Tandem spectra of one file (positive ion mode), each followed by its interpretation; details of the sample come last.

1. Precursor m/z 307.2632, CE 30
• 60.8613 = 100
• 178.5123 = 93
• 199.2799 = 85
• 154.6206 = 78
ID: Best ion formula, uncertain: C20H35O2+. This ion alone may not settle the call. Some main peaks are unassigned, so the spectrum may be mixed. The spectrum may be mixed. Retention 3.5 min.

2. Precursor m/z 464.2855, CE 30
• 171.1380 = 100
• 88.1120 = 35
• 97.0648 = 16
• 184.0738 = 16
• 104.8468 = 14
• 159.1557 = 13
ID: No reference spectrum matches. No confident formula. Small ions: 171.1380 C10H19O2+, 97.0648 C6H9O+, 88.1120 C5H14N+. The spectrum may be mixed. Retention 3.5 min.

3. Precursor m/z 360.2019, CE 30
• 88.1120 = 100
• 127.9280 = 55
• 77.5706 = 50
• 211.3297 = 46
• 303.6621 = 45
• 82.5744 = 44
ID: Best ion formula, uncertain: C17H30NO7+. This ion alone may not settle the call. Some main peaks are unassigned, so the spectrum may be mixed. The spectrum may be mixed. Retention 3.5 min.

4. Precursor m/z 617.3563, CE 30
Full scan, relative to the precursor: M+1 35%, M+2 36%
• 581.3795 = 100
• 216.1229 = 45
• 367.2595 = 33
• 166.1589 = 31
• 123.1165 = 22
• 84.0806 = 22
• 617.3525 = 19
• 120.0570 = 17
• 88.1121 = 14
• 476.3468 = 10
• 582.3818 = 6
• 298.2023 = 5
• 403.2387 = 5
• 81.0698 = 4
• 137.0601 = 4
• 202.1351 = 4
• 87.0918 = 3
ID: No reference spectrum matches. No confident formula. Precursor loses HCl to 581.3795. Small ions: 166.1589 C11H20N+, 123.1165 C9H15+, 88.1121 C5H14N+, 84.0806 C5H10N+. Retention 3.5 min.

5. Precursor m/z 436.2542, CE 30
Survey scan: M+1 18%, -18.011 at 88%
• 99.0437 = 100 "C5H7O2+"
• 97.0651 = 77 "C6H9O+"
• 123.0815 = 56
• 74.0967 = 54
• 321.2508 = 45
• 90.9821 = 43
ID: Best ion formula, uncertain: C20H38NO9+. The call may need more than this one scan. Retention 3.5 min.

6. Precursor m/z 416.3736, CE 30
• 297.2785 = 100 "C19H37O2+ (loss of C5H13NO2)"
• 119.0854 = 30 "C9H11+"
• 416.3744 = 25 "C24H50NO4+ (precursor)"
• 88.1124 = 24 "C5H14N+"
• 339.2917 = 14
• 149.0146 = 11
• 120.0886 = 10
• 83.8774 = 10
• 102.0816 = 10
• 190.9785 = 9
ID: Best ion formula, uncertain: C24H50NO4+. The spectrum may be mixed. Retention 3.5 min.
Ranked candidates for C24H46O4 [M+NH4]+: Dilauroyl peroxide, CCCCCCCCCCCC(=O)OOC(=O)CCCCCCCCCCC (0.13); other (0.87)

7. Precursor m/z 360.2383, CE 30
• 88.1120 = 100 "C5H14N+"
• 123.0808 = 46 "C8H11O+"
• 166.5387 = 34
• 70.7212 = 33
• 85.0283 = 30 "C4H5O2+"
• 51.4758 = 29
ID: Best ion formula, uncertain: C18H34NO6+. This scan alone may not settle the call. The spectrum may be mixed. Retention 3.5 min.

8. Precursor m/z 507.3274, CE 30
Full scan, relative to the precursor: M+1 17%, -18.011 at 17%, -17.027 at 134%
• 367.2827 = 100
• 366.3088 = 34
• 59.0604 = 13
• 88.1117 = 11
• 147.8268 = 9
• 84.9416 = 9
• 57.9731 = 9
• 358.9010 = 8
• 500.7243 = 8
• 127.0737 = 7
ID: Probably LPE 20:2, C25H48NO7P, as [M+H]+. The selected precursor is its M+1 isotope peak. Retention 3.5 min.

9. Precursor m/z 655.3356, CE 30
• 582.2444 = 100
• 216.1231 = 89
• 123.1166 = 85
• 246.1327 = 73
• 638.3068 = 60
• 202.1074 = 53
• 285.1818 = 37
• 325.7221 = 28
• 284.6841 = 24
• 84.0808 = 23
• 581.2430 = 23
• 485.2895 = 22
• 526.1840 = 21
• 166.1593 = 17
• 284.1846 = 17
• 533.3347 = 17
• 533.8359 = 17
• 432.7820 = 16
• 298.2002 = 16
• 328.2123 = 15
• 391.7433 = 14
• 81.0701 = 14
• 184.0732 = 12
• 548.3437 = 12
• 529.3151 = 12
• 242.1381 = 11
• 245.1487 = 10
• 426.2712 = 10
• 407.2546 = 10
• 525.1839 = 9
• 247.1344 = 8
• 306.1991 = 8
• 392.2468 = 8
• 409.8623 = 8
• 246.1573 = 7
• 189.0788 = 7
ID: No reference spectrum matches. Ranked ion formulas (unconfirmed): C37H48N2NaO7+ 0.34. Small ions: 123.1166 C9H15+, 84.0808 C5H10N+, 81.0701 C6H9+. The spectrum may be mixed. Retention 3.5 min.

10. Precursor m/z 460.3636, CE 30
• 119.0855 = 100 "C9H11+"
• 88.1118 = 46
• 135.0802 = 45 "C9H11O+"
• 59.0603 = 41
• 113.0607 = 28
• 193.8393 = 24
• 255.1686 = 24
• 97.0647 = 24 "C6H9O+"
• 235.7842 = 23
ID: Best ion formula, uncertain: C25H50NO6+. The call may need more than this one scan. The spectrum may be mixed. Retention 3.5 min.

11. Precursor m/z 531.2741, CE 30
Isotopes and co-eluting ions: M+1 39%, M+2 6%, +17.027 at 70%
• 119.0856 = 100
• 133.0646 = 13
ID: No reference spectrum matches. Ranked ion formulas (unconfirmed): C33H39O6+ 0.80. The first would be C33H38O6 as [M+H]+. Under C33H39O6+: assigned ions: 133.0646 C9H9O+, 119.0856 C9H11+. Retention 3.5 min.

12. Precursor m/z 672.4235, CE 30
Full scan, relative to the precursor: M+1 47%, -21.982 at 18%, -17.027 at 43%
• 184.0732 = 100 "C5H15NO4P+"
• 672.4224 = 6 "C35H63NO9P+ (precursor)"
ID: Likely formula C35H62NO9P ([M+H]+, ion C35H63NO9P+). Retention 3.5 min.

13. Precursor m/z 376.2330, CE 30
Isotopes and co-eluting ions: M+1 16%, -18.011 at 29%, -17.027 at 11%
• 88.1121 = 100 "C5H14N+"
• 99.0441 = 55 "C5H7O2+"
• 157.0863 = 53 "C8H13O3+"
• 182.9344 = 48
• 123.0803 = 43 "C8H11O+"
• 89.0597 = 43 "C4H9O2+"
• 97.0644 = 33 "C6H9O+"
• 181.9090 = 31
ID: Best ion formula, uncertain: C18H34NO7+. This ion alone may not settle the call. Retention 3.5 min.

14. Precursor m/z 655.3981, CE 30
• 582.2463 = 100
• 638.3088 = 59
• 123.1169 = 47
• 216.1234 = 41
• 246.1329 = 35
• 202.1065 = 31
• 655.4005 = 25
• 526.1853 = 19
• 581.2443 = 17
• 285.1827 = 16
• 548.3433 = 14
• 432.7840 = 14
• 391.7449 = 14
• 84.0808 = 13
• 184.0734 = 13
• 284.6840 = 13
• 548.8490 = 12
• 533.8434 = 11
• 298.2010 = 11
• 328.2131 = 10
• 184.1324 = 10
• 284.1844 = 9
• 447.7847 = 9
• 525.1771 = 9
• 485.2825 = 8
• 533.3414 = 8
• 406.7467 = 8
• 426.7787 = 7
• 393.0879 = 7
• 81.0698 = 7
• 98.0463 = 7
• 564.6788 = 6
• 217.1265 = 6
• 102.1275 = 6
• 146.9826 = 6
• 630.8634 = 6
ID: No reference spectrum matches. No confident formula. Small ions: 123.1169 C9H15+, 102.1275 C6H16N+, 84.0808 C5H10N+, 81.0698 C6H9+. The spectrum may be mixed. Retention 3.5 min.

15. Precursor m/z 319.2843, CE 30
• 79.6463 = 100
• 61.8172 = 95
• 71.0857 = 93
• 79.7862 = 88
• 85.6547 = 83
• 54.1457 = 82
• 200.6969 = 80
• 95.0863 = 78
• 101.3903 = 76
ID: The ion is C18H39O4+. This scan alone may not settle the call. Some main peaks are unassigned, so the spectrum may be mixed. The spectrum may be mixed. Retention 3.6 min.

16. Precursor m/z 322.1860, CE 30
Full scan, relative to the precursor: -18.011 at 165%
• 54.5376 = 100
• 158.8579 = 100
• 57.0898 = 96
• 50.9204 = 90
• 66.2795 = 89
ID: The ion is C14H28NO7+. This scan alone may not settle the call. Some main peaks are unassigned, so the spectrum may be mixed. Retention 3.6 min.

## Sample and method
Organism: Caenorhabditis elegans
Mass spectrometer: Thermo Orbitrap ID-X Tribrid
Material: whole worms (day 1 adults)
Method: positive mode lipidomics, C18
Genotype: osm-8(dr170) mutant
Medium: NGM plates with OP50, 51 mM NaCl
Time: day 1 adult
This injection: chromatography: Reversed phase; Thermo Accucore Vanquish C18+ UHPLC (100 x 2.1mm, 1.5um)
Data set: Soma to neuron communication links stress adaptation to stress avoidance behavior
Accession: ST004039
